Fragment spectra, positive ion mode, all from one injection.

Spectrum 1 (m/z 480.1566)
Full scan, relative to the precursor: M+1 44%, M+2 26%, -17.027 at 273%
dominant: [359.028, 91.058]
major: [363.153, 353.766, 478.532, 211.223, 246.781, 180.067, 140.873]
Reads as siloxane background ion. A better scan would help confirm this. Retention time: 0.8 min.

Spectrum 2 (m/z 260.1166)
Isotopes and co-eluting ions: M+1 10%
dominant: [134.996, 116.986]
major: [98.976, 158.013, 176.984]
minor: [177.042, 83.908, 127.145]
Reads as calcium adduct ion (CaC10H22NO4+). Retention time: 0.8 min.

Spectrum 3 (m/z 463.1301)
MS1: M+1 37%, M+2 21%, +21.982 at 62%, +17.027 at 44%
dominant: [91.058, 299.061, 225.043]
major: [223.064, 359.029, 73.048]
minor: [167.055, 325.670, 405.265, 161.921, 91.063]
Best ion formula, uncertain: C23H22F3N2O3S+. Likely class: Organooxygen compounds. Retention time: 0.7 min.
Peaks: 91.058: C4H11S+ | 359.029: C17H9F2N2O3S+

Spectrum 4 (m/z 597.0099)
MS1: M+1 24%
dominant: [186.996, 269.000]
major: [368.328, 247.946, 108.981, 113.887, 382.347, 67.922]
Reads as salt cluster ion (C14H21O14Na8+). A better scan would help confirm this. Retention time: 0.8 min.

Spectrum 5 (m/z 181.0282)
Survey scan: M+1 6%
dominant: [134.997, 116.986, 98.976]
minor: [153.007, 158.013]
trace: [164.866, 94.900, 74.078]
Reads as calcium adduct ion (CaC6H9N2O2+). Retention time: 0.9 min.

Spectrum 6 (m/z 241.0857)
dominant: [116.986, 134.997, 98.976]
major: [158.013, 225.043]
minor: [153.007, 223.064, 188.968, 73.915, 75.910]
Reads as calcium adduct ion (CaC9H17N2O3+). The spectrum may be mixed. Retention time: 0.8 min.

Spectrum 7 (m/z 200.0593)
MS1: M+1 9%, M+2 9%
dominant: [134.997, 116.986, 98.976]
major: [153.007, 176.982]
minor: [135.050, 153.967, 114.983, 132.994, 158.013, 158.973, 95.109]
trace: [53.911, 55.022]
Reads as calcium adduct ion (CaC8H13N2Na+). Retention time: 0.8 min.

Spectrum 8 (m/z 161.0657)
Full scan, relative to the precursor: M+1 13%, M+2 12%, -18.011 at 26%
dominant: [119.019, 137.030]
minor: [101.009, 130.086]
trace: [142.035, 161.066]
Reads as magnesium adduct ion (MgC5H13O4+). Retention time: 0.8 min.

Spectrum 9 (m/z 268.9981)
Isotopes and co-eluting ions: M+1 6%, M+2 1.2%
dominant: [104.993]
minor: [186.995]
Reads as salt cluster ion (C6H9O6Na4+). A better scan would help confirm this. Retention time: 0.8 min.

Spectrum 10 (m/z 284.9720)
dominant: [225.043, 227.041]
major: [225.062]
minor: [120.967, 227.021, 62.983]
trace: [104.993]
Reads as siloxane background ion. The spectrum may be mixed. Retention time: 0.7 min.

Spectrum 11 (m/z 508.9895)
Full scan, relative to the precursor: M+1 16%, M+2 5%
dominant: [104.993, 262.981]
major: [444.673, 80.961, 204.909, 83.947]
Reads as inorganic or metal-containing ion. Retention time: 0.9 min.

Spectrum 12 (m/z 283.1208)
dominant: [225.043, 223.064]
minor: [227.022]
Reads as siloxane background ion. Retention time: 0.8 min.

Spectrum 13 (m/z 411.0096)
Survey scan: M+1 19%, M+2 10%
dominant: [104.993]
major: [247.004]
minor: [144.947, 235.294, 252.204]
Candidate ion formulas, none certain: C10H13N4O10P2+ (score 0.14, explains 78%). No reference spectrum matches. Retention time: 0.8 min.

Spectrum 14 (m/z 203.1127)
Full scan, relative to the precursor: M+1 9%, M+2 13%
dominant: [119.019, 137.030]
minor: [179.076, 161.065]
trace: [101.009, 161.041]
Reads as magnesium adduct ion (MgC8H19O4+). Retention time: 0.7 min.

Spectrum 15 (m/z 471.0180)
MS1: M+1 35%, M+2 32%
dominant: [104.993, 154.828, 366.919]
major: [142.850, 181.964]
Reads as inorganic or metal-containing ion. Retention time: 0.8 min.

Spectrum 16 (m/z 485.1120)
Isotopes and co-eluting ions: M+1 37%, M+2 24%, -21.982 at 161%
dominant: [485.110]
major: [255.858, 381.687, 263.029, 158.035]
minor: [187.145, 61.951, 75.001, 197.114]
Best ion formula, uncertain: C23H21F3N2NaO3S+. Another ion of the same compound would help confirm this. Retention time: 0.7 min.

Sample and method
Organism: Homo sapiens
Acquired on: Thermo Scientific Q Exactive Orbitrap
Study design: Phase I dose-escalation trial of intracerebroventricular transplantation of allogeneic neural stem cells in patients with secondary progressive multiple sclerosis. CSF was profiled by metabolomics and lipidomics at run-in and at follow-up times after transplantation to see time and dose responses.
Sample metadata: time: 6 months after transplantation; clinical group: secondary progressive multiple sclerosis; treatment: intracerebroventricular transplantation of allogeneic neural stem cells; method: lipidomics positive mode; material: cerebrospinal fluid
Project: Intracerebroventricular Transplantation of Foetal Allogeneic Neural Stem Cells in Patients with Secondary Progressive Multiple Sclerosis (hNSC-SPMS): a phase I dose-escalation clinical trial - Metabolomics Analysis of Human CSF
